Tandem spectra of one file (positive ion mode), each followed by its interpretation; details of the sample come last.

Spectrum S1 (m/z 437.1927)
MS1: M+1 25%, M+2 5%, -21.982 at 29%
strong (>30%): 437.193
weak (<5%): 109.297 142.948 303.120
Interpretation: Ion formula probably C24H30NaO6+. A better scan would help confirm this. RT 509 s. Energy setting: 60.

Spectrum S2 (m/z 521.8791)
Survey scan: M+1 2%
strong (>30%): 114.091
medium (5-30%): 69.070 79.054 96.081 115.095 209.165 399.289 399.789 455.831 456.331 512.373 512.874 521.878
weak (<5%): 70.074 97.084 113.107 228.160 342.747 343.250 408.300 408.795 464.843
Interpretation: Low-mass fragments fit 114.091 C6H12NO+, 96.081 C6H10N+, 79.054 C6H7+, 69.070 C5H9+. No confident formula. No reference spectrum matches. RT 422 s. Energy setting: 60.

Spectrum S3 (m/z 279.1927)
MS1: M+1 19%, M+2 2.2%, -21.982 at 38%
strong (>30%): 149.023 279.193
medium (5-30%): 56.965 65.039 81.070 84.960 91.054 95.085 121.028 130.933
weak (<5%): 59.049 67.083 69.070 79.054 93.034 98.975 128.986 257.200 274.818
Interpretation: Low-mass fragments fit 95.085 C7H11+, 81.070 C6H9+, 79.054 C6H7+, 69.070 C5H9+, 65.039 C5H5+, 59.049 C3H7O+. No confident formula. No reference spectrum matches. RT 446 s. Energy setting: 60.

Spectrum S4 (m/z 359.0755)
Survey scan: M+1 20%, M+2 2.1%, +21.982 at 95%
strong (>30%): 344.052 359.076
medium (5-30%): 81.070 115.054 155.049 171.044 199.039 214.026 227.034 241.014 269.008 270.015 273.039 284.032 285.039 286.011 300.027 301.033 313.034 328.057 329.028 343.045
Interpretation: Tentatively COc1cc2c(=O)oc3c(OC)c(OC)cc4c(=O)oc(c1OC)c2c34 or a related isomer (C18H14O8, [M+H]+). RT 476 s. Energy setting: 60.
Ranked candidates for C18H14O8 [M+H]+: COc1cc2c(=O)oc3c(OC)c(OC)cc4c(=O)oc(c1OC)c2c34: 0.13 | none of these: 0.87
Assigned peaks: 81.070 C6H9+ | 115.054 C9H7+ | 155.049 C11H7O+ | 171.044 C11H7O2+ (C7H8O6 lost) | 199.039 C12H7O3+ (C6H8O5 lost) | 227.034 C13H7O4+ (C5H8O4 lost) | 273.039 C14H9O6+ (C4H6O2 lost) | 284.032 C15H8O6+• | 285.039 C15H9O6+ (C3H6O2 lost) | 300.027 C15H8O7+• | 313.034 C16H9O7+ (C2H6O lost) | 328.057 C17H12O7+• | 343.045 C17H11O8+ (CH4 lost) | 344.052 C17H12O8+• | 359.076 C18H15O8+ precursor

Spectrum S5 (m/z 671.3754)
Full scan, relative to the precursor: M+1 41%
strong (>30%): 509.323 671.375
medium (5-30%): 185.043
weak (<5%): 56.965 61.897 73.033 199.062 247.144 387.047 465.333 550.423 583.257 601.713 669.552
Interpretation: C36H56NaO10+; most likely C36H56O10 as [M+Na]+. No structure assigned. A better scan would help confirm this. RT 537 s. Energy setting: 60.
Assigned peaks: 185.043 C6H10NaO5+ | 465.333 C29H46NaO3+ | 509.323 C30H46NaO5+ (C6H10O5 lost) | 671.375 C36H56NaO10+ precursor

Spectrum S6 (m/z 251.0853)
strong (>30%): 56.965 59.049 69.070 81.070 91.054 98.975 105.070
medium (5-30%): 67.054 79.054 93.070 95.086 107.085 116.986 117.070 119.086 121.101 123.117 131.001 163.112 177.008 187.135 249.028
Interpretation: Low-mass fragments fit 163.112 C11H15O+, 121.101 C9H13+, 119.086 C9H11+, 117.070 C9H9+, 107.085 C8H11+, 105.070 C8H9+, 95.086 C7H11+, 93.070 C7H9+, 91.054 C7H7+, 81.070 C6H9+, 79.054 C6H7+, 69.070 C5H9+, 67.054 C5H7+, 59.049 C3H7O+. Commonly read as 91.054 (benzyl or tropylium), though other structures fit. No confident formula. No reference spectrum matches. RT 437 s. Energy setting: 60.

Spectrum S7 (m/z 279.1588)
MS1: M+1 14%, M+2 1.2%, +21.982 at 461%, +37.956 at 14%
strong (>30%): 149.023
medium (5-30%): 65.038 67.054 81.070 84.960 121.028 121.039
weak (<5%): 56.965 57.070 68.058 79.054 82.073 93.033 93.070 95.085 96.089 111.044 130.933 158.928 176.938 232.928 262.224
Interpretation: C16H23O4+; most likely C16H22O4 as [M+H]+. No structure assigned. RT 618 s. Energy setting: 60.
Ranked candidates for C16H22O4 [M+H]+: Dibutyl phthalate, CCCCOC(=O)c1ccccc1C(=O)OCCCC: 0.36 | Octyl hydrogen phthalate, CCCCCCCCOC(=O)c1ccccc1C(=O)O: 0.26 | Butyl isobutyl phthalate, CCCCOC(=O)c1ccccc1C(=O)OCC(C)C: 0.05 | Diisobutyl phthalate, CC(C)COC(=O)c1ccccc1C(=O)OCC(C)C: 0.04 | none of these: 0.29
Assigned peaks: 65.038 C5H5+ | 67.054 C5H7+ | 81.070 C6H9+ (C10H14O4 lost) | 95.085 C7H11+ (C9H12O4 lost) | 121.028 C7H5O2+ (C9H18O2 lost) | 149.023 C8H5O3+ (C8H18O lost)

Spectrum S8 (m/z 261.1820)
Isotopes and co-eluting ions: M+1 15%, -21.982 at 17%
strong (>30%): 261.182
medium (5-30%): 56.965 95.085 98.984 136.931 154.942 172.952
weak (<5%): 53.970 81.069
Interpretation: Low-mass fragments fit 95.085 C7H11+, 81.069 C6H9+. No confident formula. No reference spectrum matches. RT 517 s. Energy setting: 60.

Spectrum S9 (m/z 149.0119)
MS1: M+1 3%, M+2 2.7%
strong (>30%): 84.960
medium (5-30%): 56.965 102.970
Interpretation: Likely calcium adduct ion: CaC3H9O4+. RT 611 s. Energy setting: 60.

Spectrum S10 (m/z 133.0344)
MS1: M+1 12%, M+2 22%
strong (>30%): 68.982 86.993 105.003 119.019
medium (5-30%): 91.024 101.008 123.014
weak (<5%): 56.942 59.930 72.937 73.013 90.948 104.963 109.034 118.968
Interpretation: Likely magnesium adduct ion: MgC3H9O4+. RT 560 s. Energy setting: 60.

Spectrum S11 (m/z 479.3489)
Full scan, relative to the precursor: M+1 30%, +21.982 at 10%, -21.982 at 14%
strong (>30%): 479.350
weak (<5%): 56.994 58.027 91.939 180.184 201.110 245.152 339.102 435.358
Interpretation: [M+Na]+ of C30H48O3; best candidate, uncertain: Betulinic Acid, C=C(C)C1CCC2(C(=O)O)CCC3(C)C(CCC4C5(C)CCC(O)C(C)(C)C5CCC43C)C12. RT 638 s. Energy setting: 60.

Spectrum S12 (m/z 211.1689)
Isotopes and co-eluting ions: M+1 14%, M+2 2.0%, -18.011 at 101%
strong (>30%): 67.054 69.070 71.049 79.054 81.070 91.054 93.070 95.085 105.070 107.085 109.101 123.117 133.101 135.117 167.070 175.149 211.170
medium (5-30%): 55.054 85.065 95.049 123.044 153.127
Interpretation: Neutral losses: 2 H2O to 175.149. Low-mass fragments fit 153.127 C10H17O+, 135.117 C10H15+, 123.117 C9H15+, 109.101 C8H13+, 107.085 C8H11+, 95.085 C7H11+, 95.049 C6H7O+, 93.070 C7H9+, 85.065 C5H9O+, 81.070 C6H9+, 79.054 C6H7+, 71.049 C4H7O+, 69.070 C5H9+, 67.054 C5H7+, 55.054 C4H7+. No confident formula. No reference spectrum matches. RT 446 s. Energy setting: 60.

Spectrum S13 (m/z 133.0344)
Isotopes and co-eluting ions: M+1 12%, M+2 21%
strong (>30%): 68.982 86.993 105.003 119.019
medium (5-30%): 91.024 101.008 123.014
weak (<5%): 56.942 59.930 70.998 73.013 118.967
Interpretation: Likely magnesium adduct ion: MgC3H9O4+. RT 630 s. Energy setting: 60.

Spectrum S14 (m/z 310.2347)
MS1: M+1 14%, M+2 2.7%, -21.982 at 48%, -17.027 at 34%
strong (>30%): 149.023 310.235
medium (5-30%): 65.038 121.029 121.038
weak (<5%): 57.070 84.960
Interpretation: Low-mass fragments fit 65.038 C5H5+. Ranked ion formulas (unconfirmed): C16H33NNaO3+ 0.21. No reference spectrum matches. RT 572 s. Energy setting: 60.

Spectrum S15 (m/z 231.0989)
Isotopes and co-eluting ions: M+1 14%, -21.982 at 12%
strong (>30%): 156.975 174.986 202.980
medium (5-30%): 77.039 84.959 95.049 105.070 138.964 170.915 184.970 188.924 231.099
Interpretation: Low-mass fragments fit 105.070 C8H9+, 95.049 C6H7O+, 77.039 C6H5+. No confident formula. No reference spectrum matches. RT 450 s. Energy setting: 60.

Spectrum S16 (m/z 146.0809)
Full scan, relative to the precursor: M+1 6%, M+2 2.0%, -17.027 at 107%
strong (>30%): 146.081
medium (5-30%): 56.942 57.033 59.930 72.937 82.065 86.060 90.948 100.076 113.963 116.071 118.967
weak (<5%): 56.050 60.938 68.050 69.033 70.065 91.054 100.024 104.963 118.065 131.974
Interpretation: Ion formula probably C6H12NO3+. RT 441 s. Energy setting: 60.

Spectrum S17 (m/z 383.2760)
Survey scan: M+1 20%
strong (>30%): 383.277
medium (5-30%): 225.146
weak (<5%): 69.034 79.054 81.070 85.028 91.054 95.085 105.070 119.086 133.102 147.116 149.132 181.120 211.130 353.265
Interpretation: Neutral losses: CH2O to 353.265. Low-mass fragments fit 149.132 C11H17+, 147.116 C11H15+, 119.086 C9H11+, 105.070 C8H9+, 95.085 C7H11+, 91.054 C7H7+, 85.028 C4H5O2+, 81.070 C6H9+, 79.054 C6H7+, 69.034 C4H5O+. Ranked ion formulas (unconfirmed): C20H40NaO5+ 0.47. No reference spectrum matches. RT 439 s. Energy setting: 60.

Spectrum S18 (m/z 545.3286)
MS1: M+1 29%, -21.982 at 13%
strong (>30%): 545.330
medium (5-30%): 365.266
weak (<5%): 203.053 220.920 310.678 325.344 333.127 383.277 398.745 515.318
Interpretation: Ion formula probably C26H50NaO10+. RT 454 s. Energy setting: 60.
Assigned peaks: 203.053 C6H12NaO6+ | 365.266 C20H38NaO4+ (C6H12O6 lost) | 383.277 C20H40NaO5+ (C6H10O5 lost) | 515.318 C25H48NaO9+ (CH2O lost) | 545.330 C26H50NaO10+ precursor

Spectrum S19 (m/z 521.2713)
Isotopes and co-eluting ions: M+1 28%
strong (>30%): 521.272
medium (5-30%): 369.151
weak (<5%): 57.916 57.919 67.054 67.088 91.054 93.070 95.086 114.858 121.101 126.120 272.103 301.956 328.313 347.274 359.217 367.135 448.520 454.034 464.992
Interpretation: C26H42NaO9+; most likely C26H42O9 as [M+Na]+. No structure assigned. A better scan would help confirm this. RT 482 s. Energy setting: 60.
Assigned peaks: 67.054 C5H7+ | 91.054 C7H7+ | 93.070 C7H9+ | 95.086 C7H11+ | 121.101 C9H13+ | 367.135 C16H24NaO8+ (C10H18O lost) | 369.151 C16H26NaO8+ (C10H16O lost) | 521.272 C26H42NaO9+ precursor

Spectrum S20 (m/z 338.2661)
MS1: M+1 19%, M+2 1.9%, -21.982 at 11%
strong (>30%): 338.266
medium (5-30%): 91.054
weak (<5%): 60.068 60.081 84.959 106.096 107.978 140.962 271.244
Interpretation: Low-mass fragments fit 91.054 C7H7+, 60.081 C3H10N+. Commonly read as 91.054 (benzyl or tropylium), though other structures fit. No confident formula. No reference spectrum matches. RT 550 s. Energy setting: 60.

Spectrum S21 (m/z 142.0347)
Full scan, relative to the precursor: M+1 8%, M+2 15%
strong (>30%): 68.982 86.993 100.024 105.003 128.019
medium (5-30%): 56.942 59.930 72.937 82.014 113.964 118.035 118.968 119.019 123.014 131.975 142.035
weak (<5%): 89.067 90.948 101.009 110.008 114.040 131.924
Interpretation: Neutral losses: C2H2O to 100.024, C2H4O2 to 82.014. No confident formula. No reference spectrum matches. RT 478 s. Energy setting: 60.

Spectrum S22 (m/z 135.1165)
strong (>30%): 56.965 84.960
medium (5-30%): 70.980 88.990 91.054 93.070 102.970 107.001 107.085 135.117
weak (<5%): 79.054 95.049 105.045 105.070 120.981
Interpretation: Composition C10H15+; not identified further. This ion alone may not settle the call. Some main peaks are unassigned, so the spectrum may be mixed. The spectrum may be mixed. RT 419 s. Energy setting: 60.

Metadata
Mass spectrometer: Thermo Q Exactive Orbitrap
Method: positive mode
Run type: pooled QC
This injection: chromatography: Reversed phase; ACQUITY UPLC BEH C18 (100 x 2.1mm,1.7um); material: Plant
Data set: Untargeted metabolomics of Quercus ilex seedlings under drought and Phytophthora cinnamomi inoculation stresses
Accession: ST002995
